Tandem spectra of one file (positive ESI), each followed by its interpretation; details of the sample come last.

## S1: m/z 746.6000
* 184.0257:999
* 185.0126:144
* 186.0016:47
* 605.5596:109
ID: Ion formula probably C42H85NO7P+. This scan alone may not settle the call. Observed at 2805 s.

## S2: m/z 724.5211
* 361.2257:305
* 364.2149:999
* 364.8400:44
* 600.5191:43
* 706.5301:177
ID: Ion formula probably C41H75NO7P+. This scan alone may not settle the call. Observed at 3638 s.

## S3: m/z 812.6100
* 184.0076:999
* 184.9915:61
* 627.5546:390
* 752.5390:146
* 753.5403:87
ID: Ion formula probably C46H87NO8P+. This scan alone may not settle the call. Observed at 2953 s.

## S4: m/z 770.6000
* 184.0238:875
* 184.9012:42
* 392.2910:110
* 434.3516:47
* 627.6008:44 C43H79O2+
* 628.5746:53 C38H79NO3P+
* 629.5954:999 C39H82O3P+
* 711.5485:621 C41H78NO6P+•
* 712.5687:48
* 727.5771:78
* 752.6080:51
ID: Probably PC O-36:3, C44H84NO7P, as [M+H]+. Observed at 3378 s.

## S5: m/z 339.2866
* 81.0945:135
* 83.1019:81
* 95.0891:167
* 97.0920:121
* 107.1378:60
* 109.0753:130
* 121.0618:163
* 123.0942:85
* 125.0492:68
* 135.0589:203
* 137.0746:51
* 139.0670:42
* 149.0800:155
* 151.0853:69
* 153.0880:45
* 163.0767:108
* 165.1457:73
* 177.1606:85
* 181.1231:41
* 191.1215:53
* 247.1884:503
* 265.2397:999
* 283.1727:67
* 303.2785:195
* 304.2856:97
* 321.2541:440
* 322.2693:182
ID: Composition C21H39O3+; not identified further. This scan alone may not settle the call. Some main peaks are unassigned, so the spectrum may be mixed. Observed at 3427 s.

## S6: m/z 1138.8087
* 634.7256:155
* 652.6820:999 C47H88+•
* 814.7115:185
* 976.2381:42
* 976.8647:247
ID: Ion formula probably C60H116NO18+. This scan alone may not settle the call. Observed at 3425 s.

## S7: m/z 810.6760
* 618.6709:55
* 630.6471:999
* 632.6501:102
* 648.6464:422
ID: Composition C48H92NO8+; not identified further. This scan alone may not settle the call. Observed at 3448 s.

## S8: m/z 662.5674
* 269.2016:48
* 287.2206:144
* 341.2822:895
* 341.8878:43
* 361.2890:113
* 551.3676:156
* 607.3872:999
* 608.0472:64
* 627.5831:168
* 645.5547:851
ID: Ion formula probably C41H76NO5+. This scan alone may not settle the call. Some main peaks are unassigned, so the spectrum may be mixed. Observed at 3241 s.

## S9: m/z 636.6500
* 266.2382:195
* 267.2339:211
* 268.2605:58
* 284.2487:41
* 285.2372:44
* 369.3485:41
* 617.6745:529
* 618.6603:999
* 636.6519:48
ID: Reads as inorganic or metal-containing ion. Observed at 3650 s.

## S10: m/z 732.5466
* 184.0233:999 C7H6NO5+
* 392.2537:155 C19H39NO5P+
* 591.5431:100 C35H76O4P+
* 714.6292:45
ID: Tentatively the lipid PC 32:1 (C40H78NO8P, [M+H]+). Observed at 3516 s.

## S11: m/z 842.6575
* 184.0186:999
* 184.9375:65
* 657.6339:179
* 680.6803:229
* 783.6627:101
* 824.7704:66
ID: Ion formula probably C48H93NO8P+. Some main peaks are unassigned, so the spectrum may be mixed. Observed at 3365 s.

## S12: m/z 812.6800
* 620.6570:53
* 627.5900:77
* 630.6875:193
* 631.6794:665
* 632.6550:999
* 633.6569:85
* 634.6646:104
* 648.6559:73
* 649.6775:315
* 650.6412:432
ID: Ion formula probably C48H92NO8+. The selected precursor is its M+2 isotope peak. Observed at 3435 s.

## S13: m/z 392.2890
* 130.0312:49
* 169.9107:46
* 229.0862:41
* 294.3137:999 C20H40N+ loss of H3PO4
* 295.3187:120
* 309.3803:47
* 392.2904:717 precursor
ID: Ion formula probably C20H43NO4P+. Observed at 2961 s.

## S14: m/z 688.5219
* 325.2649:215
* 339.2885:63
* 350.2342:200
* 364.2582:999 C18H39NO4P+
* 378.2680:148
* 670.5648:201
ID: Ion C38H75NO7P+, likely [M+H]+ of C38H74NO7P; structure open. Likely class: Glycerophospholipids. This scan alone may not settle the call. Observed at 2748 s.

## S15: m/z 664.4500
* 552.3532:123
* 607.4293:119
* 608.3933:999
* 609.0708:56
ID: Ion formula probably C42H64O4P+. The selected precursor is its M+1 isotope peak. Observed at 3258 s.

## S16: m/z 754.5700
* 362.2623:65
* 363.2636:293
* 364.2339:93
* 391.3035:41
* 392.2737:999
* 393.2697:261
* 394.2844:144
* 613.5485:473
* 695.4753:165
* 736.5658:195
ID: Ion formula probably C43H81NO7P+. This scan alone may not settle the call. Observed at 3299 s.

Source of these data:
Species: Homo sapiens
Instrument: LTQ Orbitrap Velos
Preparation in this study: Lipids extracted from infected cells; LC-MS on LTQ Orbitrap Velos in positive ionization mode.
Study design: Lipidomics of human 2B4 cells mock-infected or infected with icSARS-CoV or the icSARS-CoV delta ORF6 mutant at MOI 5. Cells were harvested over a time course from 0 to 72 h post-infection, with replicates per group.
Treatment: icSARS-CoV delta ORF6 mutant infection
Method: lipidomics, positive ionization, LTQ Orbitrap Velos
Strain: 2B4
Material: cells
Time: 24 h post-infection
Dose: MOI 5
Data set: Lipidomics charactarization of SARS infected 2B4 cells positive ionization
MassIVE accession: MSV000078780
